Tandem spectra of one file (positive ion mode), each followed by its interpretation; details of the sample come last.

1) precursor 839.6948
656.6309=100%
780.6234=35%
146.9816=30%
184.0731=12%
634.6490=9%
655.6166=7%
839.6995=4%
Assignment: Ion C47H97N2NaO6P+, likely [M+Na]+ of C47H97N2O6P; structure open. Likely class: Sphingolipids. RT 3553 s.
Peaks: 146.9816: C2H5NaO4P+; 634.6490: C42H84NO2+; 780.6234: C44H88NNaO6P+ (loss of C3H9N); 839.6995: C47H97N2NaO6P+ (precursor)

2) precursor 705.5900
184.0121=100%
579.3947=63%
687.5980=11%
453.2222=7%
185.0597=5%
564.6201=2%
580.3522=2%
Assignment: Ion formula probably C39H82N2O6P+. A better scan would help confirm this. RT 3549 s.
Peaks: 185.0597: C12H9O2+

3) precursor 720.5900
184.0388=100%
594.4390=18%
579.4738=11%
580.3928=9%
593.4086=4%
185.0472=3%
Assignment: Ranked ion formulas (unconfirmed): C47H78NO4+, score 0.43. RT 3474 s.

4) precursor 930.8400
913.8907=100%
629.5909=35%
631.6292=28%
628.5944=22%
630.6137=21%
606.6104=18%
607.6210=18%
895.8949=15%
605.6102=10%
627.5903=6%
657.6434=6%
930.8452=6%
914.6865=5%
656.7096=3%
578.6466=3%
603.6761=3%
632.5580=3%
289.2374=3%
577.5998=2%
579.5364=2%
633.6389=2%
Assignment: Ion formula probably C59H110NO6+. The selected precursor is its M+2 isotope peak. RT 4169 s.

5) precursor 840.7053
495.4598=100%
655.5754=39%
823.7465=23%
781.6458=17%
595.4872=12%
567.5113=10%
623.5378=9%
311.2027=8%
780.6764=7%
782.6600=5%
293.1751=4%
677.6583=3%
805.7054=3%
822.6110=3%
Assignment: Ion formula probably C53H94NO6+. RT 3823 s.

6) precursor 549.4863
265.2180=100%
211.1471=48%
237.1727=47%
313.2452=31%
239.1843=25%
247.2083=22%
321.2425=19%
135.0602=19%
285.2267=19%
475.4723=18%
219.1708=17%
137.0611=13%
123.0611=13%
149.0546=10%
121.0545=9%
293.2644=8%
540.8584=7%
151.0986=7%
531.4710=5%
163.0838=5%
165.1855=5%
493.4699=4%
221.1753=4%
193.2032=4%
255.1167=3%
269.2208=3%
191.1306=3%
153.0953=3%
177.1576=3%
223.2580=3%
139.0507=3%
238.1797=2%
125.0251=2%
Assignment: The ion is C35H65O4+. A better scan would help confirm this. RT 3959 s.

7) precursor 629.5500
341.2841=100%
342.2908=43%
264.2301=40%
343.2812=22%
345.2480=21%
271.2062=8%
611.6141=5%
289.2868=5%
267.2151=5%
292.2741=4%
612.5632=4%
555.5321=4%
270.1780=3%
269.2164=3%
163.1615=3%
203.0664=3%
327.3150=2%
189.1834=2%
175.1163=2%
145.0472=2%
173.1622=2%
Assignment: Ion formula probably C41H73O4+. RT 3575 s.
Peaks: 271.2062: C19H27O+; 341.2841: C24H37O+; 342.2908: C24H38O+•

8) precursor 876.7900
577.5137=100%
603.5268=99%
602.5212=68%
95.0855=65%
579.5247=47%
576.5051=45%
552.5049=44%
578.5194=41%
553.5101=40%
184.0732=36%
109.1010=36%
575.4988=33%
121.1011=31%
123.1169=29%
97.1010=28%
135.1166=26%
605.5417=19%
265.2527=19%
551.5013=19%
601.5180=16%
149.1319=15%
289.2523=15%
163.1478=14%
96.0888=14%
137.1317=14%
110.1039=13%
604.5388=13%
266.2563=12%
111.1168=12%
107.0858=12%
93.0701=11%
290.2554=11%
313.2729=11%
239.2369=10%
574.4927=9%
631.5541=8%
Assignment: Low-mass fragments fit 163.1478 C12H19+, 149.1319 C11H17+, 137.1317 C10H17+, 135.1166 C10H15+, 123.1169 C9H15+, 121.1011 C9H13+, 111.1168 C8H15+, 109.1010 C8H13+, 107.0858 C8H11+, 97.1010 C7H13+, 95.0855 C7H11+, 93.0701 C7H9+. RT 4093 s.

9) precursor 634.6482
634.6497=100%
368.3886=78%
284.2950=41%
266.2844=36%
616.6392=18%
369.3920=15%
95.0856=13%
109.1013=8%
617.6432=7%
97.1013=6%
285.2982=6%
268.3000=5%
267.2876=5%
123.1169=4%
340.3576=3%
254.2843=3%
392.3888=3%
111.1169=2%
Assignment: A weak lead: Cer 42:0;O2, C42H85NO3, [M+H-H2O]+. RT 3707 s.
Peaks: 95.0856: C7H11+; 97.1013: C7H13+; 109.1013: C8H13+; 123.1169: C9H15+; 266.2844: C18H36N+; 268.3000: C18H38N+; 284.2950: C18H38NO+; 368.3886: C24H50NO+; 616.6392: C42H82NO+ (loss of H2O); 634.6497: C42H84NO2+ (precursor)

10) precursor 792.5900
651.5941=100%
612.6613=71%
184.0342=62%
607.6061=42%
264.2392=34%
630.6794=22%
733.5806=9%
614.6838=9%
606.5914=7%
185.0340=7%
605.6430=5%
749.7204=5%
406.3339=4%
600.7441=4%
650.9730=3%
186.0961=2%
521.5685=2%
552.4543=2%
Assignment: Ion formula probably C46H83NO7P+. A better scan would help confirm this. Much of the strong signal is not assigned to this ion. RT 3276 s.

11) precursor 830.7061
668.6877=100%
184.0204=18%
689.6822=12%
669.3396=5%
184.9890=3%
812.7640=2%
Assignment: Ion formula probably C48H96NO9+. A better scan would help confirm this. RT 3525 s.
Peaks: 668.6877: C43H90NO3+; 689.6822: C46H89O3+

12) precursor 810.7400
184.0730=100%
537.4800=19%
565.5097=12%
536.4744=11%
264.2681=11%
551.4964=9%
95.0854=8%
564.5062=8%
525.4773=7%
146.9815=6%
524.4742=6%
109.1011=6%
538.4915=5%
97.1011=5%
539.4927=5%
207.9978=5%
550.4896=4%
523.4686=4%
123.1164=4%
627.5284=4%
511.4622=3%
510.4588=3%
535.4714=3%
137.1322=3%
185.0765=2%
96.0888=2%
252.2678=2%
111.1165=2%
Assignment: Low-mass fragments fit 109.1011 C8H13+, 95.0854 C7H11+. RT 4022 s.

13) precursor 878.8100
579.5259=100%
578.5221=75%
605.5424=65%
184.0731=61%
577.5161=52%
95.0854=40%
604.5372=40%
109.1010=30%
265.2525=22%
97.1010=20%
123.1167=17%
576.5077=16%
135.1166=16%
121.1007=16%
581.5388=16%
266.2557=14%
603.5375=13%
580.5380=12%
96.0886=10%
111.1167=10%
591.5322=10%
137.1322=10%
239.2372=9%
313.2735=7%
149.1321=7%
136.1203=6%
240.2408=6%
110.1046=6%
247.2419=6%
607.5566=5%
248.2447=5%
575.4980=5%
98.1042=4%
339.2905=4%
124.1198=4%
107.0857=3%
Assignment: Low-mass fragments fit 149.1321 C11H17+, 137.1322 C10H17+, 135.1166 C10H15+, 123.1167 C9H15+, 121.1007 C9H13+, 111.1167 C8H15+, 109.1010 C8H13+, 97.1010 C7H13+, 95.0854 C7H11+. RT 4181 s.

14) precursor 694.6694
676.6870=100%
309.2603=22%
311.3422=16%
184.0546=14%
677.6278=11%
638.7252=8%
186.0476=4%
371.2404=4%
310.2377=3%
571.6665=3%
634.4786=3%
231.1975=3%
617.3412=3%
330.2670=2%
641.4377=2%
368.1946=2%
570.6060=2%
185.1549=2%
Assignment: Ion formula probably C44H88NO4+. This ion alone may not settle the call. Much of the strong signal is not assigned to this ion. RT 3719 s.

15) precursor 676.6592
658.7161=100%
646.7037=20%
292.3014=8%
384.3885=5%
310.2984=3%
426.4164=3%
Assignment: The ion is C44H86NO3+. A better scan would help confirm this. Much of the strong signal is not assigned to this ion. RT 3598 s.

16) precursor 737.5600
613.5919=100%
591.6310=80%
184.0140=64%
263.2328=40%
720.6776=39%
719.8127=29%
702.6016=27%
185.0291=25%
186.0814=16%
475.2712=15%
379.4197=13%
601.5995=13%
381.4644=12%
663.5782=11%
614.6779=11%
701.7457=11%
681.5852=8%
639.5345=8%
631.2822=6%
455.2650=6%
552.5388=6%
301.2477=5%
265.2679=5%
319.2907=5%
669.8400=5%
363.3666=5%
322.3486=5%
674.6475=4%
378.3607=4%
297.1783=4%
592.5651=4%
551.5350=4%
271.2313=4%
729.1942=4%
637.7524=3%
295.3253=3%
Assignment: Ion formula probably C42H78N2O6P+. A better scan would help confirm this. RT 3350 s.

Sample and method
Species: Homo sapiens
Acquired on: LTQ Orbitrap Velos
Study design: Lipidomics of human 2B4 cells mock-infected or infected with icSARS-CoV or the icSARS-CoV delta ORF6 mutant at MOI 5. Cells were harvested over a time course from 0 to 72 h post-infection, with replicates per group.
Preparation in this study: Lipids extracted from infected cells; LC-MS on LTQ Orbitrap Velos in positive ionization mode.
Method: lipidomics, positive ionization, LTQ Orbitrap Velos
Material: cells
Treatment: icSARS-CoV delta ORF6 mutant infection
Strain: 2B4
Time: 48 h post-infection
Dose: MOI 5
Study: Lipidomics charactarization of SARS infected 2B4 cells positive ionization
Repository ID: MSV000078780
